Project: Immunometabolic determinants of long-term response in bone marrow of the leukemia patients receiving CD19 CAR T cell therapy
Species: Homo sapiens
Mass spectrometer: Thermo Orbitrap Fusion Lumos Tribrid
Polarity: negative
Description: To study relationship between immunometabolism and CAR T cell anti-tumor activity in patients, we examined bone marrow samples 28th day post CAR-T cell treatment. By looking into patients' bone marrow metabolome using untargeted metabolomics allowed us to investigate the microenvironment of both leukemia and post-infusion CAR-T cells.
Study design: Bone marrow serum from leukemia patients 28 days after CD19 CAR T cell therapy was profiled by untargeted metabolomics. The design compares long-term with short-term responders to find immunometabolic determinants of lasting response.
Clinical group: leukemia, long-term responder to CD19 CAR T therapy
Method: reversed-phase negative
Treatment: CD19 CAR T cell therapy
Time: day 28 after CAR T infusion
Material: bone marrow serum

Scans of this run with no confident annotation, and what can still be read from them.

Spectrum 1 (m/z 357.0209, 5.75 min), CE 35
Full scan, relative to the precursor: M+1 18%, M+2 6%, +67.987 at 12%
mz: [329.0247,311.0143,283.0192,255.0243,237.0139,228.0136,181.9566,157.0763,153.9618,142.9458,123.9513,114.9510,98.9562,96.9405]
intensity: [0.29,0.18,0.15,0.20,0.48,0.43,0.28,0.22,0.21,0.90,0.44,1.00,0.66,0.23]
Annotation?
Likely inorganic or metal-containing ion.

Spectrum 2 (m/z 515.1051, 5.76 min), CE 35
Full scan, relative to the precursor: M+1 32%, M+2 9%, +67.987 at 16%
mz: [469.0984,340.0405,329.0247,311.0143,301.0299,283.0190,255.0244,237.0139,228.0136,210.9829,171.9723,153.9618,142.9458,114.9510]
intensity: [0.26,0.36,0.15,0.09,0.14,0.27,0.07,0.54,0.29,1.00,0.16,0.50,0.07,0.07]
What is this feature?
Ranked ion formulas (unconfirmed): C22H19N4O11- (88% of fragment height).

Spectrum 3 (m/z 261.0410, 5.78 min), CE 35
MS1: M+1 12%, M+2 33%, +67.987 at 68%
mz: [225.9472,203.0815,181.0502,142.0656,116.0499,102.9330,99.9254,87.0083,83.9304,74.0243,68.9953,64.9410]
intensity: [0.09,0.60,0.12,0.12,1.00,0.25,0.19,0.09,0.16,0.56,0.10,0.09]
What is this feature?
Not annotated.

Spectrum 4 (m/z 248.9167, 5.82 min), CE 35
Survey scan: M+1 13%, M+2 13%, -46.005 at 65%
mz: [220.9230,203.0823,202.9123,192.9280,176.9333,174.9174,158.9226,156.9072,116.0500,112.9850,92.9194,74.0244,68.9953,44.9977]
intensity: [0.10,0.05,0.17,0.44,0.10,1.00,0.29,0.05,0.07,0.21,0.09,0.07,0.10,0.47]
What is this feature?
Likely inorganic or metal-containing ion.

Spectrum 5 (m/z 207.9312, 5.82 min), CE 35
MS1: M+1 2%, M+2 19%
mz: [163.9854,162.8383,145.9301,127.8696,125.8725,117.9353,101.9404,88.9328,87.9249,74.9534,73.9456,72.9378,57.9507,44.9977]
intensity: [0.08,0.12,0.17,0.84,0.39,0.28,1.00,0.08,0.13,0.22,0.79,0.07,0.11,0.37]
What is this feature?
Likely inorganic or metal-containing ion.

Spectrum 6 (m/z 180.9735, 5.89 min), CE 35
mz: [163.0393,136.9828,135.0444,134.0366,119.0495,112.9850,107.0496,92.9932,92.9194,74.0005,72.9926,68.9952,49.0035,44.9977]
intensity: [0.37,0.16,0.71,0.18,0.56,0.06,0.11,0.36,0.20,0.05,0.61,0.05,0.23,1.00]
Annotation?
Not annotated. The spectrum may be mixed.

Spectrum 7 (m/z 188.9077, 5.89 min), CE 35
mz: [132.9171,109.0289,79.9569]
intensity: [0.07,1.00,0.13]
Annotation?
Likely inorganic or metal-containing ion. This scan alone may not settle the call. The spectrum may be mixed.

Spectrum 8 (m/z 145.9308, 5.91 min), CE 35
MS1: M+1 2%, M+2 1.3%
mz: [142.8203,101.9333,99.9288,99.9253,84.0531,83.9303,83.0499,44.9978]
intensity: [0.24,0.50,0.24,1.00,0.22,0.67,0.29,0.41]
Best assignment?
Likely inorganic or metal-containing ion.
